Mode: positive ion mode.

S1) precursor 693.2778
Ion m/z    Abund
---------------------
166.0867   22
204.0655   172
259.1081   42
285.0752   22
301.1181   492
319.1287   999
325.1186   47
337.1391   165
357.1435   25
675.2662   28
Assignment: Ion formula probably C35H41N4O11+. Class: Tetrapyrroles and derivatives. RT 286 s.
Peak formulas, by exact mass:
  337.1391 C16H21N2O6+
  325.1186 C18H17N2O4+
  319.1287 C16H19N2O5+
  301.1181 C16H17N2O4+
  259.1081 C14H15N2O3+
  204.0655 C11H10NO3+

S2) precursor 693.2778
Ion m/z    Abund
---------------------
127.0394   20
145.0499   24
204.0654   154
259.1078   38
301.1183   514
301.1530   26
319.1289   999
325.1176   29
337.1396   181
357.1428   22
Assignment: Ion formula probably C35H41N4O11+. Class: Tetrapyrroles and derivatives. RT 288 s.
Peak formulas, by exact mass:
  337.1396 C16H21N2O6+
  319.1289 C16H19N2O5+
  301.1183 C16H17N2O4+
  204.0654 C11H10NO3+

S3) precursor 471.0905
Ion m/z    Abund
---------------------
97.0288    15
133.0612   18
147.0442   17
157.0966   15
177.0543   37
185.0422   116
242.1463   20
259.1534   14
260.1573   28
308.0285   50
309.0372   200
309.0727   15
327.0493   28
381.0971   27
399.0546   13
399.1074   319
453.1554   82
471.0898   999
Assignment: The ion is C23H19O11+. Possibly formed in the source. RT 290 s.

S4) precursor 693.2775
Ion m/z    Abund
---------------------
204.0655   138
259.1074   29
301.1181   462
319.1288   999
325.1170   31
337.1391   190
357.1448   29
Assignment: Ion formula probably C35H41N4O11+. RT 290 s.
Peak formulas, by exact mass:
  337.1391 C16H21N2O6+
  319.1288 C16H19N2O5+
  301.1181 C16H17N2O4+
  204.0655 C11H10NO3+

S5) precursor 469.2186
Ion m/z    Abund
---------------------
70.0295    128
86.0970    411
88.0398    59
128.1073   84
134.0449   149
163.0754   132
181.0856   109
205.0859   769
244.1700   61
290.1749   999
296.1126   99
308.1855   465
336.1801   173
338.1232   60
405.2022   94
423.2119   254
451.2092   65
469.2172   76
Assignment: Ion C22H33N2O9+, likely [M+H]+ of C22H32N2O9; structure open. RT 290 s.
Peak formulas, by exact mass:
  469.2172 C22H33N2O9+ (precursor)
  451.2092 C22H31N2O8+
  423.2119 C21H31N2O7+
  405.2022 C21H29N2O6+
  338.1232 C16H20NO7+
  336.1801 C18H26NO5+
  308.1855 C17H26NO4+
  296.1126 C14H18NO6+
  290.1749 C17H24NO3+
  244.1700 C16H22NO+
  205.0859 C12H13O3+
  181.0856 C10H13O3+
  163.0754 C10H11O2+
  134.0449 C4H8NO4+
  128.1073 C7H14NO+
  88.0398 C3H6NO2+
  86.0970 C5H12N+
  70.0295 C3H4NO+

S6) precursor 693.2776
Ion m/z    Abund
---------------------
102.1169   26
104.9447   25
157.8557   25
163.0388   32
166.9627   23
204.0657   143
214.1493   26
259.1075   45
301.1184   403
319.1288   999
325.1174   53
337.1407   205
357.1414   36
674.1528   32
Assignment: Ion C35H41N4O11+, likely [M+H]+ of C35H40N4O11; structure open. RT 291 s.
Ranked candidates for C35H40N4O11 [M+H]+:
  COC(=O)C1C(=O)c2c([nH]c(Cc3[nH]c(C=O)c(C)c3CCO)c2C)C1c1[nH]c(C=C2NC(=O)C(C(O)CO)=C2CO)c(C)c1CCC(=O)O (in silico) 11%
  none of these 89%
Peak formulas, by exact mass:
  337.1407 C16H21N2O6+
  325.1174 C18H17N2O4+
  319.1288 C16H19N2O5+
  301.1184 C16H17N2O4+
  259.1075 C14H15N2O3+
  204.0657 C11H10NO3+

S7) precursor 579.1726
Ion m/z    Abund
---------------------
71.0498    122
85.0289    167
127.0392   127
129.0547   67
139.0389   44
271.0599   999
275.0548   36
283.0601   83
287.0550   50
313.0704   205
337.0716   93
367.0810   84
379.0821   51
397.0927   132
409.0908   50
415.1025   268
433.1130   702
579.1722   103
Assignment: Ion C27H31O14+, likely [M+H]+ of C27H30O14; structure open. RT 295 s.
Ranked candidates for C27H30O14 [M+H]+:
  Vitexin-2''-O-rhamnoside, CC1OC(OC2C(c3c(O)cc(O)c4c(=O)cc(-c5ccc(O)cc5)oc34)OC(CO)C(O)C2O)C(O)C(O)C1O 15%
  none of these 85%
Peak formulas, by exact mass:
  579.1722 C27H31O14+ (precursor)
  433.1130 C21H21O10+
  415.1025 C21H19O9+
  397.0927 C21H17O8+
  367.0810 C20H15O7+
  337.0716 C19H13O6+
  313.0704 C17H13O6+
  287.0550 C15H11O6+
  283.0601 C16H11O5+
  271.0599 C15H11O5+
  139.0389 C7H7O3+
  129.0547 C6H9O3+
  127.0392 C6H7O3+
  85.0289 C4H5O2+
  71.0498 C4H7O+

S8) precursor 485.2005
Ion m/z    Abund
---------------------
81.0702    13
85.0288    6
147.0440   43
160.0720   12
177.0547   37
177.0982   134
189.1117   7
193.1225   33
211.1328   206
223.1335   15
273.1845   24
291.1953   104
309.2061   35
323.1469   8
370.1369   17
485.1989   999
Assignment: Ion formula probably C23H33O11+. This scan alone may not settle the call. RT 295 s.
Peak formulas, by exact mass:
  485.1989 C23H33O11+ (precursor)
  309.2061 C18H29O4+
  291.1953 C18H27O3+
  273.1845 C18H25O2+
  223.1335 C13H19O3+
  211.1328 C12H19O3+
  193.1225 C12H17O2+
  177.0547 C10H9O3+
  147.0440 C9H7O2+
  81.0702 C6H9+

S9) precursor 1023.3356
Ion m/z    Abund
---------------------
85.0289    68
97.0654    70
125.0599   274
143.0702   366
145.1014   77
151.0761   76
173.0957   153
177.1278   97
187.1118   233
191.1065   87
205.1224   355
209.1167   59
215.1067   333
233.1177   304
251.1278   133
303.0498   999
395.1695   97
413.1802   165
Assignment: Small ions: 145.1014 C11H13+, 97.0654 C6H9O+, 85.0289 C4H5O2+. Formula: undetermined. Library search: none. RT 297 s.

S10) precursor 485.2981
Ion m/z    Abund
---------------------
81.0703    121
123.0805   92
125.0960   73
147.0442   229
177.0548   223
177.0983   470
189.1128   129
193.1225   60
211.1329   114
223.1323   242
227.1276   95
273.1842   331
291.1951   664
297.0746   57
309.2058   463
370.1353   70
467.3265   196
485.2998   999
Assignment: Small ions: 81.0703 C6H9+. Formula: undetermined. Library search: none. RT 298 s.

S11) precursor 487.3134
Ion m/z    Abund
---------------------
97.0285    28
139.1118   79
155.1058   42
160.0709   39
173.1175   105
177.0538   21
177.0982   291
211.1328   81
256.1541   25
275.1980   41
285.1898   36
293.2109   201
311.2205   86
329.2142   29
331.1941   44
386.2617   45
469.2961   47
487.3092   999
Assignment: Formula: undetermined. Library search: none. RT 301 s.

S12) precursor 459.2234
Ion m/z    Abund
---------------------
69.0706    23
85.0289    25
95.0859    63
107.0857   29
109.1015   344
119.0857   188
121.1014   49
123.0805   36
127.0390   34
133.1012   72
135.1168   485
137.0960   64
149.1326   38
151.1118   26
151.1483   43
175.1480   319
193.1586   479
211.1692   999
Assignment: Tentatively CC1=CC(=O)CC(C)(C)C1CCC(C)OC1OC(COC(=O)CC(=O)O)C(O)C(O)C1O or a related isomer (C22H34O10, [M+H]+). RT 302 s.
Ranked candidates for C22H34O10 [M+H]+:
  CC1=CC(=O)CC(C)(C)C1CCC(C)OC1OC(COC(=O)CC(=O)O)C(O)C(O)C1O 70%
  none of these 30%
Peak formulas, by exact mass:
  211.1692 C13H23O2+
  193.1586 C13H21O+
  175.1480 C13H19+
  151.1483 C11H19+
  137.0960 C9H13O+
  135.1168 C10H15+
  133.1012 C10H13+
  121.1014 C9H13+
  119.0857 C9H11+
  109.1015 C8H13+
  95.0859 C7H11+

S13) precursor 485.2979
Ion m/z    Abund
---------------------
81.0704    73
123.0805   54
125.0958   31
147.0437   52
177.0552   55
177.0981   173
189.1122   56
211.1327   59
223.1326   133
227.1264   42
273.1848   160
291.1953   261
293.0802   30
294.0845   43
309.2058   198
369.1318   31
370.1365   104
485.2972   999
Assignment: Small ions: 81.0704 C6H9+. Formula: undetermined. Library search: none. RT 303 s.

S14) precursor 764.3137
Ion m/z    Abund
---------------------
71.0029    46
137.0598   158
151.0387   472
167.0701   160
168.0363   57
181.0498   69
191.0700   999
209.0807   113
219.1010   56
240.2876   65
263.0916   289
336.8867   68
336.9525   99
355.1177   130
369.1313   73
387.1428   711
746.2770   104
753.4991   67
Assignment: Tentatively COc1cc(C2OC(c3cc(OC)c(OC(CO)C(O)c4ccc(OC5OC(CO)C(O)C(O)C5O)c(OC)c4)c(OC)c3)C3COCC23)ccc1O or a related isomer (C37H46O16, [M+NH4]+). Class: Lignan glycosides. RT 304 s.
Peak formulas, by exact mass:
  746.2770 C37H46O16+•
  387.1428 C21H23O7+
  369.1313 C21H21O6+
  355.1177 C20H19O6+
  263.0916 C14H15O5+
  219.1010 C13H15O3+
  209.0807 C11H13O4+
  191.0700 C11H11O3+
  181.0498 C9H9O4+
  167.0701 C9H11O3+
  151.0387 C8H7O3+
  137.0598 C8H9O2+

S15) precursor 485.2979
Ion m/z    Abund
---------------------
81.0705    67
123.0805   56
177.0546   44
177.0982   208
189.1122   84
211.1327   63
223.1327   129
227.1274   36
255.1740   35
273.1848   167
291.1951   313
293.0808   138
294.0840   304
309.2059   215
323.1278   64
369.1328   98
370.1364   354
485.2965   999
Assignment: Small ions: 81.0705 C6H9+. Formula: undetermined. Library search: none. RT 304 s.

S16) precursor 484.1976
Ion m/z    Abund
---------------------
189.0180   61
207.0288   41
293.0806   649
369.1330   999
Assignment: Tentative formulas, best first: C26H30NO8+ (100% of fragment height). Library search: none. RT 304 s.

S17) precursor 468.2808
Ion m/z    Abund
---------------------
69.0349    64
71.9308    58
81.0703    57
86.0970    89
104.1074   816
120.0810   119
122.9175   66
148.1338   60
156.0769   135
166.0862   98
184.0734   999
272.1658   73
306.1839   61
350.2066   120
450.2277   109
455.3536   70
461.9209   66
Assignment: Small ions: 148.1338 C7H18NO2+, 120.0810 C8H10N+, 104.1074 C5H14NO+, 86.0970 C5H12N+, 81.0703 C6H9+. Commonly read as 104.1074 (choline), though other structures fit. Formula: undetermined. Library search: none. RT 305 s.

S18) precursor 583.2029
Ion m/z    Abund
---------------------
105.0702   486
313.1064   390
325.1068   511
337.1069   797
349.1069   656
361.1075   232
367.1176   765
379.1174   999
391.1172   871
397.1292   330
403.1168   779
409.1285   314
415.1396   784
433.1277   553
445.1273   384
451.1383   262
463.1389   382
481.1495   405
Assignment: [M+H]+ of C27H34O14, probably O=C(CCc1ccccc1)c1c(O)c(C2OC(CO)C(O)C(O)C2O)c(O)c(C2OC(CO)C(O)C(O)C2O)c1O. Class: Linear 1,3-diarylpropanoids. RT 307 s.
Ranked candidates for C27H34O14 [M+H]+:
  O=C(CCc1ccccc1)c1c(O)c(C2OC(CO)C(O)C(O)C2O)c(O)c(C2OC(CO)C(O)C(O)C2O)c1O 76%
  none of these 24%
Peak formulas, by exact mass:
  481.1495 C26H25O9+
  463.1389 C26H23O8+
  451.1383 C25H23O8+
  433.1277 C25H21O7+
  415.1396 C22H23O8+
  403.1168 C24H19O6+
  325.1068 C19H17O5+
  313.1064 C18H17O5+
  105.0702 C8H9+ (piece *CCc1ccccc1)

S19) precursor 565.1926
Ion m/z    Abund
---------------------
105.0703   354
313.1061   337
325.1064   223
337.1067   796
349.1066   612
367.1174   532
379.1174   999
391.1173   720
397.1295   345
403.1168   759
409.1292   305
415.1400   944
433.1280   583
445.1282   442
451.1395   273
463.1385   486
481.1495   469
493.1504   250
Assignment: The ion is C27H33O13+. RT 307 s.
Ranked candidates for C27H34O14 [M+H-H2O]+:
  O=C(CCc1ccccc1)c1c(O)c(C2OC(CO)C(O)C(O)C2O)c(O)c(C2OC(CO)C(O)C(O)C2O)c1O 20%
  none of these 80%
Peak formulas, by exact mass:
  493.1504 C27H25O9+
  481.1495 C26H25O9+
  463.1385 C26H23O8+
  451.1395 C25H23O8+
  445.1282 C26H21O7+
  433.1280 C25H21O7+
  415.1400 C22H23O8+
  403.1168 C24H19O6+
  397.1295 C22H21O7+
  367.1174 C21H19O6+
  337.1067 C20H17O5+
  325.1064 C19H17O5+
  313.1061 C18H17O5+
  105.0703 C8H9+

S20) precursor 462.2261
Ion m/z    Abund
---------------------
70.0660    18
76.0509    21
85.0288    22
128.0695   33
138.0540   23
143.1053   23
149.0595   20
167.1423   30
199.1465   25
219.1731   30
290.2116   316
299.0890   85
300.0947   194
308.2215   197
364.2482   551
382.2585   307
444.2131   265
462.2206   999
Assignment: Precursor loses HPO3 to 382.2585, H3PO4 to 364.2482. Formula: undetermined. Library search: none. RT 311 s.

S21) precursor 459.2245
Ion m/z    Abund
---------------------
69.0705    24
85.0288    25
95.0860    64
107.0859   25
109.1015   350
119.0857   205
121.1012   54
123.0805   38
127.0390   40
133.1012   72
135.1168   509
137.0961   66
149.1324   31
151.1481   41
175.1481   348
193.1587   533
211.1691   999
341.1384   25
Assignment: Tentatively CC1=CC(=O)CC(C)(C)C1CCC(C)OC1OC(COC(=O)CC(=O)O)C(O)C(O)C1O or a related isomer (C22H34O10, [M+H]+). RT 311 s.
Ranked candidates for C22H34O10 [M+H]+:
  CC1=CC(=O)CC(C)(C)C1CCC(C)OC1OC(COC(=O)CC(=O)O)C(O)C(O)C1O 70%
  none of these 30%
Peak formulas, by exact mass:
  211.1691 C13H23O2+
  193.1587 C13H21O+
  175.1481 C13H19+
  151.1481 C11H19+
  137.0961 C9H13O+
  135.1168 C10H15+
  133.1012 C10H13+
  121.1012 C9H13+
  119.0857 C9H11+
  109.1015 C8H13+
  95.0860 C7H11+

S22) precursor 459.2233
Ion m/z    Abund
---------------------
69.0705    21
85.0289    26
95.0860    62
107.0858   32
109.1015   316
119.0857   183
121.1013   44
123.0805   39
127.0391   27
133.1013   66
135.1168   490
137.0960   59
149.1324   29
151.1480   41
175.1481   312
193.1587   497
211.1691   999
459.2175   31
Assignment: Tentatively CC1=CC(=O)CC(C)(C)C1CCC(C)OC1OC(COC(=O)CC(=O)O)C(O)C(O)C1O or a related isomer (C22H34O10, [M+H]+). Class: Fatty Acyls. RT 312 s.
Ranked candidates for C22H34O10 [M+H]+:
  CC1=CC(=O)CC(C)(C)C1CCC(C)OC1OC(COC(=O)CC(=O)O)C(O)C(O)C1O 70%
  none of these 30%
Peak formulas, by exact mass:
  459.2175 C22H35O10+ (precursor)
  211.1691 C13H23O2+
  193.1587 C13H21O+
  175.1481 C13H19+
  151.1480 C11H19+
  137.0960 C9H13O+
  135.1168 C10H15+
  133.1013 C10H13+
  121.1013 C9H13+
  119.0857 C9H11+
  109.1015 C8H13+
  95.0860 C7H11+

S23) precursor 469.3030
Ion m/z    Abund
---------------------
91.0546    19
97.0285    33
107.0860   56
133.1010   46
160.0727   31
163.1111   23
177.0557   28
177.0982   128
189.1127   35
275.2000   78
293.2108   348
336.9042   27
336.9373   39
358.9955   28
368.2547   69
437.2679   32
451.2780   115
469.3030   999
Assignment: Small ions: 133.1010 C10H13+, 107.0860 C8H11+, 91.0546 C7H7+. Formula: undetermined. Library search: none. RT 313 s.

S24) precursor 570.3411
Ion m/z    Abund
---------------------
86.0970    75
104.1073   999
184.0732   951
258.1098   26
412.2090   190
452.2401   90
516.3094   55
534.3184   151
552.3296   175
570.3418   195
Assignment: Tentatively the lipid LPC 18:1;O3 (C26H52NO10P, [M+H]+). RT 313 s.
Peak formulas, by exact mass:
  570.3418 C26H53NO10P+ (precursor)
  552.3296 C26H51NO9P+
  534.3184 C26H49NO8P+
  516.3094 C26H47NO7P+
  452.2401 C20H39NO8P+
  412.2090 C17H35NO8P+
  184.0732 C5H15NO4P+
  104.1073 C5H14NO+
  86.0970 C5H12N+

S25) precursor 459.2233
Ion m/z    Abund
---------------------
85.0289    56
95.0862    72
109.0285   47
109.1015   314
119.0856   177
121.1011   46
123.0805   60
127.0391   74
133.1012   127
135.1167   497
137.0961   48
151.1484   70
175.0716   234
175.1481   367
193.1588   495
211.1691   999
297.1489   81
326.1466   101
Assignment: Tentatively CC1=CC(=O)CC(C)(C)C1CCC(C)OC1OC(COC(=O)CC(=O)O)C(O)C(O)C1O or a related isomer (C22H34O10, [M+H]+). Class: Fatty Acyls. RT 313 s.
Ranked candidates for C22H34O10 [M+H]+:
  CC1=CC(=O)CC(C)(C)C1CCC(C)OC1OC(COC(=O)CC(=O)O)C(O)C(O)C1O 68%
  none of these 32%
Peak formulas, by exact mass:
  297.1489 C19H21O3+
  211.1691 C13H23O2+
  193.1588 C13H21O+
  175.1481 C13H19+
  151.1484 C11H19+
  137.0961 C9H13O+
  135.1167 C10H15+
  133.1012 C10H13+
  127.0391 C6H7O3+
  123.0805 C8H11O+
  121.1011 C9H13+
  119.0856 C9H11+
  109.1015 C8H13+
  109.0285 C6H5O2+
  95.0862 C7H11+
  85.0289 C4H5O2+

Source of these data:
Organism or sample type: Glycyrrhiza lepidota
MS platform: Orbitrap Fusion
Study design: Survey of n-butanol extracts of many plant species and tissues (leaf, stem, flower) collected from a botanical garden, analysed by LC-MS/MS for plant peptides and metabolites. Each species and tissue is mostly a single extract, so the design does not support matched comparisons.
Setting: botanical garden, adult live plants
Title: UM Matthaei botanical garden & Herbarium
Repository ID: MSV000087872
